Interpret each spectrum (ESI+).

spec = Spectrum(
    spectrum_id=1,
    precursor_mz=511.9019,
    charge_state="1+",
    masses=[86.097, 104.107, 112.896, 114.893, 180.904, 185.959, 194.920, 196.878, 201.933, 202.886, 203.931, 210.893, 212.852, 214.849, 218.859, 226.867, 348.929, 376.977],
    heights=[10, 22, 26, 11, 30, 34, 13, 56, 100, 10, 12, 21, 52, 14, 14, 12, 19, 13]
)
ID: Likely inorganic or metal-containing ion. RT 0.3 min.

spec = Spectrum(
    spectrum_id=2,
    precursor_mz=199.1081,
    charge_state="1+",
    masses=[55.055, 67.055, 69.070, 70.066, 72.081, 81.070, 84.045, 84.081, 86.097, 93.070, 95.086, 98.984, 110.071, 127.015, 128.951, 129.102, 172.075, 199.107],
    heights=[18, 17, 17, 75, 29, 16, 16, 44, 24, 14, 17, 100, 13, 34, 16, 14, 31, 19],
    label=["C4H7+ loss of C5H8N2O3", "C5H7+ loss of C4H8N2O3", "C5H9+ loss of C4H6N2O3", "C4H8N+ loss of C5H7NO3", "C4H10N+ loss of C5H5NO3", "C6H9+ loss of C3H6N2O3", "C4H6NO+ loss of C5H9NO2", "C5H10N+ loss of C4H5NO3", "C5H12N+ loss of C4H3NO3", "C7H9+ loss of C2H6N2O3", "C7H11+ loss of C2H4N2O3", "", "", "", "", "C6H13N2O+ loss of C3H2O2", "", "precursor"]
)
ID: Ion formula C9H15N2O3+; adduct and structure open. RT 0.6 min.

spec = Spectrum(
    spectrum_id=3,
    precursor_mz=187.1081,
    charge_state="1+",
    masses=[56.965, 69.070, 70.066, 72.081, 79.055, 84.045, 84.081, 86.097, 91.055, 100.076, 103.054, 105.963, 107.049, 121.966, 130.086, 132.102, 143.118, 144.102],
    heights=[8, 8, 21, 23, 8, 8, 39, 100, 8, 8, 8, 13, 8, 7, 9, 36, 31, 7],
    label=["", "C5H9+ loss of C3H6N2O3", "C4H8N+ loss of C4H7NO3", "C4H10N+ loss of C4H5NO3", "C6H7+ loss of C2H8N2O3", "C4H6NO+ loss of C4H9NO2", "C5H10N+ loss of C3H5NO3", "C5H12N+ loss of C3H3NO3", "C7H7+ loss of CH8N2O3", "C5H10NO+ loss of C3H5NO2", "", "", "C7H7O+ loss of CH8N2O2", "", "C6H12NO2+ loss of C2H3NO", "C6H14NO2+ loss of C2HNO", "C7H15N2O+ loss of CO2", "C7H14NO2+ loss of HNCO"]
)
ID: Ion C8H15N2O3+, likely [M+H]+ of C8H14N2O3; structure open. RT 0.6 min.

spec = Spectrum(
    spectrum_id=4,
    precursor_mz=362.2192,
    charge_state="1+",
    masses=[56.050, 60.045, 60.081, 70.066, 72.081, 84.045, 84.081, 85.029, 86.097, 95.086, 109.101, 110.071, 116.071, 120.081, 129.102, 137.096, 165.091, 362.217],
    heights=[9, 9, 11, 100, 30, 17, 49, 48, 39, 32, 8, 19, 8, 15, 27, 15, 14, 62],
    label=["C3H6N+", "C2H6NO+", "C3H10N+", "C4H8N+", "C4H10N+", "C4H6NO+", "C5H10N+", "C4H5O2+", "C5H12N+", "C7H11+", "C8H13+", "", "C5H10NO2+", "C8H10N+", "", "C9H13O+", "C10H13O2+ loss of C7H19NO5", "precursor"]
)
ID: Likely the lipid CAR 10:1;O3 (C17H31NO7, [M+H]+). RT 2.2 min.

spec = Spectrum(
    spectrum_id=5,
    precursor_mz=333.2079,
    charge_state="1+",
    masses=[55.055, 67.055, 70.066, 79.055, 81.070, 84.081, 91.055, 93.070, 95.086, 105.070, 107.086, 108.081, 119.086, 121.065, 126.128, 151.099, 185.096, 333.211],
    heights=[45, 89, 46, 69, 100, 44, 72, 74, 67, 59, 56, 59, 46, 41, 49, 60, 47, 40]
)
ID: Ranked ion formulas (unconfirmed): C21H25N4+ (score 0.19, explains 91%). Small ions: 126.128 C8H16N+, 119.086 C9H11+, 108.081 C7H10N+, 107.086 C8H11+, 105.070 C8H9+, 95.086 C7H11+, 93.070 C7H9+, 91.055 C7H7+, 84.081 C5H10N+, 81.070 C6H9+, 79.055 C6H7+, 70.066 C4H8N+, 67.055 C5H7+, 55.055 C4H7+. RT 2.4 min.

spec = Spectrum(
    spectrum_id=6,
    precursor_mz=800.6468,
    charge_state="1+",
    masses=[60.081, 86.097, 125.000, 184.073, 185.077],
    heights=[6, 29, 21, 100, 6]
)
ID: Small ions: 86.097 C5H12N+, 60.081 C3H10N+. RT 4.1 min.

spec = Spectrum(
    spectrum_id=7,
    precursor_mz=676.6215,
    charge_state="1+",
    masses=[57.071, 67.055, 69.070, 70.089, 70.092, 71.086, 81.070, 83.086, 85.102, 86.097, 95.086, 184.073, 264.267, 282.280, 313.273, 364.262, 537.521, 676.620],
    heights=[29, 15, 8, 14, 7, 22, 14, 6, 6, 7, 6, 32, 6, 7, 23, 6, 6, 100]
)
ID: Small ions: 95.086 C7H11+, 86.097 C5H12N+, 85.102 C6H13+, 83.086 C6H11+, 81.070 C6H9+, 71.086 C5H11+, 69.070 C5H9+, 67.055 C5H7+, 57.071 C4H9+. RT 4.9 min.

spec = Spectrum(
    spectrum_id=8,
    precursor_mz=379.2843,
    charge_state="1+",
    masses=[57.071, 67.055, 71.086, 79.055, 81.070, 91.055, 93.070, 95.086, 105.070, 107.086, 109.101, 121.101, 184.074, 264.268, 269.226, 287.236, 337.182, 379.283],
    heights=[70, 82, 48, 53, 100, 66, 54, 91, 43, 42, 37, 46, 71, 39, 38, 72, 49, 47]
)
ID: Small ions: 121.101 C9H13+, 109.101 C8H13+, 107.086 C8H11+, 105.070 C8H9+, 95.086 C7H11+, 93.070 C7H9+, 91.055 C7H7+, 81.070 C6H9+, 79.055 C6H7+, 71.086 C5H11+, 67.055 C5H7+, 57.071 C4H9+. RT 5.9 min.

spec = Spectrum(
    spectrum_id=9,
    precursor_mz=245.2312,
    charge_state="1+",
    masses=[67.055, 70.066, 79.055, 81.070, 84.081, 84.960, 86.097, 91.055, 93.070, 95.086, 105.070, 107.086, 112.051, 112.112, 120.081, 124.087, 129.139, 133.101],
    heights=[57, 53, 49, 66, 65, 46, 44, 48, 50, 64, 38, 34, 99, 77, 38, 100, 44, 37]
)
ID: Unknown. RT 6.1 min.

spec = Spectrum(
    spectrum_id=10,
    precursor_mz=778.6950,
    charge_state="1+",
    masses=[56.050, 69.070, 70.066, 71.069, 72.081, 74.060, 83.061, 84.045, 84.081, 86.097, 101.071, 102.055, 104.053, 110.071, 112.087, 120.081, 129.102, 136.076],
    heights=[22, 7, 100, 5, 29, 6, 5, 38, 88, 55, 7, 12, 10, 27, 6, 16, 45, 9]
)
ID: Small ions: 120.081 C8H10N+, 112.087 C5H10N3+, 110.071 C5H8N3+, 102.055 C4H8NO2+, 101.071 C4H9N2O+, 86.097 C5H12N+, 84.081 C5H10N+, 84.045 C4H6NO+, 83.061 C4H7N2+, 74.060 C3H8NO+, 72.081 C4H10N+, 70.066 C4H8N+, 69.070 C5H9+, 56.050 C3H6N+. RT 6.1 min.

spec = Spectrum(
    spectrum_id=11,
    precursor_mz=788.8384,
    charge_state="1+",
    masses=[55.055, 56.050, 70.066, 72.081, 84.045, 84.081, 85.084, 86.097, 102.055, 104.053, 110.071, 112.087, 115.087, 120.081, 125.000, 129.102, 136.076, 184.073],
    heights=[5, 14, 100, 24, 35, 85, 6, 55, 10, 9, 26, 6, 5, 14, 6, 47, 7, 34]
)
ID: Small ions: 136.076 C8H10NO+, 120.081 C8H10N+, 112.087 C5H10N3+, 110.071 C5H8N3+, 102.055 C4H8NO2+, 86.097 C5H12N+, 84.081 C5H10N+, 84.045 C4H6NO+, 72.081 C4H10N+, 70.066 C4H8N+, 56.050 C3H6N+. RT 6.2 min.

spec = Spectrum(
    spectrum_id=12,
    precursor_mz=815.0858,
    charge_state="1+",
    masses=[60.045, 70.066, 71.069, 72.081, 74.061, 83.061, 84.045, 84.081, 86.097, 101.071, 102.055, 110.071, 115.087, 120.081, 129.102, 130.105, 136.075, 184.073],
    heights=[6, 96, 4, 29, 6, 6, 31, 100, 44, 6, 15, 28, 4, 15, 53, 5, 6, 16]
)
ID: Small ions: 120.081 C8H10N+, 110.071 C5H8N3+, 102.055 C4H8NO2+, 101.071 C4H9N2O+, 86.097 C5H12N+, 84.081 C5H10N+, 84.045 C4H6NO+, 83.061 C4H7N2+, 74.061 C3H8NO+, 72.081 C4H10N+, 70.066 C4H8N+, 60.045 C2H6NO+. RT 6.2 min.

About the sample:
Sample origin: Mus musculus
Acquired on: Q Exactive Plus
Study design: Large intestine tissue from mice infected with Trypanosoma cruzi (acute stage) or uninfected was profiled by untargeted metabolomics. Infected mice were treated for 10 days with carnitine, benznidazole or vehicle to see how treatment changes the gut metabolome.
Time: 10 days of treatment
Health: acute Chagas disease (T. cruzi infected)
Intestine segment position: B
Treatment: carnitine
Material: large intestine tissue
Title: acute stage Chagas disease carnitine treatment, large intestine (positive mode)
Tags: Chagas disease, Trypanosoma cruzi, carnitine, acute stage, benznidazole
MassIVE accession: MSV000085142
